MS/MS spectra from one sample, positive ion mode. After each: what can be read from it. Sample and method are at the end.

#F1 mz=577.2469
133.0579:201 187.1056:132 189.0864:310 201.1209:183 217.0809:999 218.0825:149 227.0651:381 229.1180:142 244.0910:483[C9H14N3O5+] 245.0916:117 262.1051:231 298.1378:142[C13H20N3O5+] 316.1491:392[C13H22N3O6+] 445.1950:168
Result: Likely formula C22H36N6O12 ([M+H]+, ion C22H37N6O12+). (p = 0.88). RT = 40 s

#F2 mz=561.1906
115.0869:235[C5H11N2O+] 125.0186:209 146.0599:184[C9H8NO+] 185.1627:153[C10H21N2O+] 188.0674:380[C9H11NNaO2+] 226.1170:244 244.0831:201 244.1444:143 250.0679:159[C10H13NNaO5+] 340.0993:938 341.1041:168 460.1371:146[C17H27NNaO12+] 489.1657:402 561.1911:999[precursor]
Result: [M+Na]+ of C21H34N2O14; a weak lead is (DAG)(NAM)-None, CC(=O)NC1C(OC2C(CO)OC(O)C(NC(C)=O)C2OC(C)C(=O)O)OC(COC(C)=O)C(O)C1O or something close to it. This ion alone may not settle the call. (p = 0.51). RT = 156 s

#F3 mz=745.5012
190.9533:139 194.9996:999 195.0295:111[C9H7O5+] 196.0080:100 206.1355:103 465.4027:129[C26H58O4P+] 477.9316:107 505.7571:117 527.1337:101 615.3573:117[C30H57NaO9P+] 685.4515:121 700.4667:101 729.3970:105 745.5084:107
Result: Tentative composition C38H75NaO10P+. RT = 526 s

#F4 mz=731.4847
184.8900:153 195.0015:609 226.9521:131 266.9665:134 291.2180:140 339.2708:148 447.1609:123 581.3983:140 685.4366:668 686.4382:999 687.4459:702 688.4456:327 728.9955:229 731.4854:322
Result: Precursor loses C2H6O to 685.4366. RT = 560 s

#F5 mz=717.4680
124.9851:117[C3H2NaO4+] 133.0842:128 190.9062:113 195.0032:999 197.0024:177 213.1174:117 258.9009:153 285.8163:168 313.2036:126 368.8940:117 408.7171:162 413.2444:113[C20H39NaO5P+] 511.3373:149[C25H52O8P+] 523.4730:158[C33H63O4+]
Result: Tentative composition C36H71NaO10P+. (p = 0.61). RT = 594 s

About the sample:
Organism: Staphylococcus aureus
MS platform: maXis
Preparation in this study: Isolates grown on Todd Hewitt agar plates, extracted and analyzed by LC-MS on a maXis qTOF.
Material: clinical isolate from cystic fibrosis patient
Medium: Todd Hewitt agar
Dataset: CF Strains Todd Hewitt Agar
